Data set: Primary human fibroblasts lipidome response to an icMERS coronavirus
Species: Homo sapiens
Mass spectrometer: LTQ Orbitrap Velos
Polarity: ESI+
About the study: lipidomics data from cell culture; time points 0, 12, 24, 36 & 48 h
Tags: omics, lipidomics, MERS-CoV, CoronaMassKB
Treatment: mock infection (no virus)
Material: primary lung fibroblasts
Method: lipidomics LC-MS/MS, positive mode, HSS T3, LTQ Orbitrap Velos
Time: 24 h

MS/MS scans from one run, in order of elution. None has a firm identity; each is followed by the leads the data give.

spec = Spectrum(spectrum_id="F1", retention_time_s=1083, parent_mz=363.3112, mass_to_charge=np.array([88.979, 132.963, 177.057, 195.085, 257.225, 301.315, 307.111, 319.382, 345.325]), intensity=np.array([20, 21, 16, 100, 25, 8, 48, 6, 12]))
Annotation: Composition C20H43O5+; not identified further. This scan alone may not settle the call. Much of the strong signal is not assigned to this ion.

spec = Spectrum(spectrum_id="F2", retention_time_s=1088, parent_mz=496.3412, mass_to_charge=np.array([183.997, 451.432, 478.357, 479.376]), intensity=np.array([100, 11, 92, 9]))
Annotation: Ion formula probably C24H51NO7P+. This scan alone may not settle the call. Much of the strong signal is not assigned to this ion.

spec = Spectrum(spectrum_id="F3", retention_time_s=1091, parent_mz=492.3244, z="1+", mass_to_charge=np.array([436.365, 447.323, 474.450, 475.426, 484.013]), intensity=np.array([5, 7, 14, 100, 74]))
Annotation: Ion formula probably C28H47NO4P+. This ion alone may not settle the call. Much of the strong signal is not assigned to this ion.

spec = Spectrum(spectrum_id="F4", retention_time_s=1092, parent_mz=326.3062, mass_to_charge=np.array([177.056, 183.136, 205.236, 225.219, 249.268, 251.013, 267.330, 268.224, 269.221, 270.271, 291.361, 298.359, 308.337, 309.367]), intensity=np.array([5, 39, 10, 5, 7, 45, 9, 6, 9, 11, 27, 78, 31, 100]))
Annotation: Ion formula probably C20H40NO2+. Much of the strong signal is not assigned to this ion.

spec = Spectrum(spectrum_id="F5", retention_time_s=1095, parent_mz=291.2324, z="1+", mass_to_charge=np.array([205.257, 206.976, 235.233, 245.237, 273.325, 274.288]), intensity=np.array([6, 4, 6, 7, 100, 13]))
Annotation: Composition C19H31O2+; not identified further. This scan alone may not settle the call. Much of the strong signal is not assigned to this ion.

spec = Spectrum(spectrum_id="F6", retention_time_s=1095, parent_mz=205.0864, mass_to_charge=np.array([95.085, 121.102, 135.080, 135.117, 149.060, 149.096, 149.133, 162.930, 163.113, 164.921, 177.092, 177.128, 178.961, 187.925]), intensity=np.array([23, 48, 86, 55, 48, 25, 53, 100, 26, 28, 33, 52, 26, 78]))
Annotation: Ion formula probably C12H13O3+. The call may need more than this one scan.

spec = Spectrum(spectrum_id="F7", retention_time_s=1096, parent_mz=202.2169, mass_to_charge=np.array([142.159, 184.206, 202.217]), intensity=np.array([19, 1, 100]), label=["C9H20N+ (loss of C3H8O)", "C12H26N+ (loss of H2O)", "C12H28NO+ precursor"])
Annotation: Likely formula C12H27NO ([M+H]+, ion C12H28NO+).

spec = Spectrum(spectrum_id="F8", retention_time_s=1100, parent_mz=468.3904, z="1+", mass_to_charge=np.array([97.101, 117.091, 133.086, 177.112, 195.123, 239.150, 257.248, 283.176, 451.364]), intensity=np.array([4, 5, 100, 31, 5, 5, 6, 16, 8]), label=["C7H13+", "C6H13O2+", "", "", "C8H19O5+", "C10H23O6+", "C16H33O2+", "C12H27O7+", "C24H51O7+ (loss of NH3)"])
Annotation: Tentatively Hexaethylene glycol monododecyl ether, CCCCCCCCCCCCOCCOCCOCCOCCOCCOCCO or a related isomer (C24H50O7, [M+NH4]+).
Candidates for C24H50O7 [M+NH4]+, with the chance of each: 0.41 Hexaethylene glycol monododecyl ether, CCCCCCCCCCCCOCCOCCOCCOCCOCCOCCO | 0.59 other

spec = Spectrum(spectrum_id="F9", retention_time_s=1103, parent_mz=518.3215, z="1+", mass_to_charge=np.array([146.982, 313.274, 459.249]), intensity=np.array([97, 65, 100]), label=["C2H5NaO4P+", "C19H37O3+", "C21H41NaO7P+ (loss of C3H9N)"])
Annotation: Likely formula C24H50NO7P ([M+Na]+, ion C24H50NNaO7P+).

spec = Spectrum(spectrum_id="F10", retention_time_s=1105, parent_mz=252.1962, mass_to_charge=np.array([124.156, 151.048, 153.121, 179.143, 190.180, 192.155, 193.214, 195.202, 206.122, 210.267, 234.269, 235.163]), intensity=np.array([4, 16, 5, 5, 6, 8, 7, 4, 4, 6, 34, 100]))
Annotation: Ion formula probably C15H26NO2+. Much of the strong signal is not assigned to this ion.

spec = Spectrum(spectrum_id="F11", retention_time_s=1105, parent_mz=520.3584, z="1+", mass_to_charge=np.array([104.107, 184.073, 307.109, 363.172, 419.235, 475.299]), intensity=np.array([4, 13, 11, 100, 46, 9]), label=["", "C5H15NO4P+", "C16H20O4P+", "C20H28O4P+", "C24H36O4P+", "C28H44O4P+ (loss of C2H7N)"])
Annotation: Likely formula C30H47O4P ([M+NH4]+, ion C30H51NO4P+).
Candidates for C30H47O4P [M+NH4]+, with the chance of each: 0.39 bis(2,4-ditert-butylphenyl) ethyl phosphate, CCOP(=O)(Oc1ccc(C(C)(C)C)cc1C(C)(C)C)Oc1ccc(C(C)(C)C)cc1C(C)(C)C | 0.61 other

spec = Spectrum(spectrum_id="F12", retention_time_s=1107, parent_mz=419.2348, z="1+", mass_to_charge=np.array([251.047, 307.110, 363.172]), intensity=np.array([35, 100, 93]), label=["C12H12O4P+", "C16H20O4P+", "C20H28O4P+ (loss of C4H8)"])
Annotation: Tentatively CC(C)(C)c1ccc(OP(=O)(O)Oc2ccccc2C(C)(C)C)c(C(C)(C)C)c1 or a related isomer (C24H35O4P, [M+H]+). Class: Organic phosphoric acids and derivatives.
Candidates for C24H35O4P [M+H]+, with the chance of each: 0.11 CC(C)(C)c1ccc(OP(=O)(O)Oc2ccccc2C(C)(C)C)c(C(C)(C)C)c1 | 0.05 CC(C)(C)c1ccc(OP(=O)(O)Oc2ccc(C(C)(C)C)cc2C(C)(C)C)cc1 (in silico) | 0.84 other

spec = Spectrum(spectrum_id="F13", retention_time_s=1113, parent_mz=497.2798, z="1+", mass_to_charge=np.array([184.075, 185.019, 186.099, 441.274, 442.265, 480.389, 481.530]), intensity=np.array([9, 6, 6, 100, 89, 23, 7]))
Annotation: Ion formula probably C24H41N4O5S+. This scan alone may not settle the call.

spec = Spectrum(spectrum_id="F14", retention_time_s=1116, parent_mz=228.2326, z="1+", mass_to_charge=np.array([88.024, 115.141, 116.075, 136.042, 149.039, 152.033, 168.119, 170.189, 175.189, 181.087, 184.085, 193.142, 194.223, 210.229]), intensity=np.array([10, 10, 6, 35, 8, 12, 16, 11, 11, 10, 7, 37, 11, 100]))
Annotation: Ion formula probably C14H30NO+. This scan alone may not settle the call. Much of the strong signal is not assigned to this ion.

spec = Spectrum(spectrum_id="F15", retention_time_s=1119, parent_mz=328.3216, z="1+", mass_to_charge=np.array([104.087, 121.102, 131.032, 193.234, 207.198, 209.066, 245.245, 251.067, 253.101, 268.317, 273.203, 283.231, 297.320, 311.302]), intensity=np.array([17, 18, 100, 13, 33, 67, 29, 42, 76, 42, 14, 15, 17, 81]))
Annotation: Ion formula probably C20H42NO2+.
